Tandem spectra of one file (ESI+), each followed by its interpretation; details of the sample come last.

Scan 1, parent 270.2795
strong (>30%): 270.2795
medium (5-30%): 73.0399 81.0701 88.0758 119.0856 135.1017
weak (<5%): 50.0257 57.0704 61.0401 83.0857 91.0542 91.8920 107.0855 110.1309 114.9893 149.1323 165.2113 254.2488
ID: C17H36NO+; most likely C17H35NO as [M+H]+. No structure assigned. RT = 4.5 min

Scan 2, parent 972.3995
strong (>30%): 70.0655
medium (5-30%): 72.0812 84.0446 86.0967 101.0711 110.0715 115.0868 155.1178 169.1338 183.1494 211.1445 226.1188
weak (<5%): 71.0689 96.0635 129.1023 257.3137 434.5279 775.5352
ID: Low-mass fragments fit 169.1338 C9H17N2O+, 155.1178 C8H15N2O+, 115.0868 C5H11N2O+, 110.0715 C5H8N3+, 101.0711 C4H9N2O+, 86.0967 C5H12N+, 84.0446 C4H6NO+, 72.0812 C4H10N+, 70.0655 C4H8N+. RT = 4.6 min

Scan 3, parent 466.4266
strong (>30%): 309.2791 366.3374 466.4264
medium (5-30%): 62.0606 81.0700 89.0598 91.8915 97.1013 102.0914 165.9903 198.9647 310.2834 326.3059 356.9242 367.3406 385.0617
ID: C29H56NO3+; most likely C29H55NO3 as [M+H]+. No structure assigned. Confidence 0.85. RT = 5.6 min.
Chance of each structure for C29H55NO3 [M+H]+: CCCCCCCCC=CCCCCCCCC(=O)OCCN1C(C)(C)CC(O)CC1(C)C (in silico) (0.19) | not listed (0.81)
Annotated peaks: m/z 62.0606 C2H8NO+ | m/z 81.0700 C6H9+ | m/z 97.1013 C7H13+ | m/z 102.0914 C5H12NO+ | m/z 309.2791 C20H37O2+ | m/z 326.3059 C20H40NO2+ | m/z 366.3374 C23H44NO2+ | m/z 466.4264 C29H56NO3+ (precursor)

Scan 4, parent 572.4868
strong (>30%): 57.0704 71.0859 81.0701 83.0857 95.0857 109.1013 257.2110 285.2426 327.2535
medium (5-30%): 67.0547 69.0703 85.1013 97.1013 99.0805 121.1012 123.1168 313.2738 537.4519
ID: Best ion formula, uncertain: C33H66NO6+. RT = 7.7 min.
Annotated peaks: m/z 57.0704 C4H9+ | m/z 67.0547 C5H7+ | m/z 69.0703 C5H9+ | m/z 71.0859 C5H11+ | m/z 81.0701 C6H9+ | m/z 83.0857 C6H11+ | m/z 85.1013 C6H13+ | m/z 95.0857 C7H11+ | m/z 97.1013 C7H13+ | m/z 99.0805 C6H11O+ | m/z 109.1013 C8H13+ | m/z 121.1012 C9H13+ | m/z 123.1168 C9H15+ | m/z 257.2110 C15H29O3+ | m/z 285.2426 C17H33O3+ | m/z 313.2738 C19H37O3+ | m/z 327.2535 C19H35O4+ | m/z 537.4519 C33H61O5+

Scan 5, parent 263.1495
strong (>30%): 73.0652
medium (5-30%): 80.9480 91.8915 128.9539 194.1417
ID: Candidate ion formulas, none certain: C12H23O6+, score 0.36. Low-mass fragments fit 73.0652 C4H9O+. RT = 3.4 min

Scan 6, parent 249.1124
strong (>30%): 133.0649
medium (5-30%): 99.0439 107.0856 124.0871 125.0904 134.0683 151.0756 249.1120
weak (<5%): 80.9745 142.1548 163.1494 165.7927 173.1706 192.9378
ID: Candidate ion formulas, none certain: C14H17O4+, score 0.90. Top candidate: [M+H]+ of C14H16O4. Assuming C14H17O4+: assigned ions: 151.0756 C9H11O2+, 133.0649 C9H9O+, 107.0856 C8H11+, 99.0439 C5H7O2+. RT = 5.8 min

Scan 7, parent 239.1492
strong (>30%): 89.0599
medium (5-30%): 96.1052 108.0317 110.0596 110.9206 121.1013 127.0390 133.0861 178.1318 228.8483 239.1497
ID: Tentatively pentaethylene glycol, OCCOCCOCCOCCOCCO (C10H22O6, [M+H]+). Confidence 0.57. RT = 0.7 min.
Chance of each structure for C10H22O6 [M+H]+: pentaethylene glycol, OCCOCCOCCOCCOCCO (0.57) | not listed (0.43)
Annotated peaks: m/z 89.0599 C4H9O2+ | m/z 121.1013 C9H13+ | m/z 127.0390 C6H7O3+ | m/z 133.0861 C6H13O3+ | m/z 239.1497 C10H23O6+ (precursor)

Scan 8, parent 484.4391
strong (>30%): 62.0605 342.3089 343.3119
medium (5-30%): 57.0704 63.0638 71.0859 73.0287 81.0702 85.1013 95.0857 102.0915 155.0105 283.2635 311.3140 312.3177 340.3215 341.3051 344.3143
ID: Low-mass fragments fit 102.0915 C5H12NO+, 95.0857 C7H11+, 85.1013 C6H13+, 81.0702 C6H9+, 73.0287 C3H5O2+, 71.0859 C5H11+, 62.0605 C2H8NO+, 57.0704 C4H9+. RT = 5.5 min

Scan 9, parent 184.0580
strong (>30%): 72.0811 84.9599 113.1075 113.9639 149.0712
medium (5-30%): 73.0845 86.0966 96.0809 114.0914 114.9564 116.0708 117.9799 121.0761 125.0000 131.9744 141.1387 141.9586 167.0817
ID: Best ion formula, uncertain: C6H11NNaO4+. Much of the strong signal is not assigned to this ion. RT = 3.3 min

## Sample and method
Source: Homo sapiens
Acquired on: Q Exactive
Material: human milk
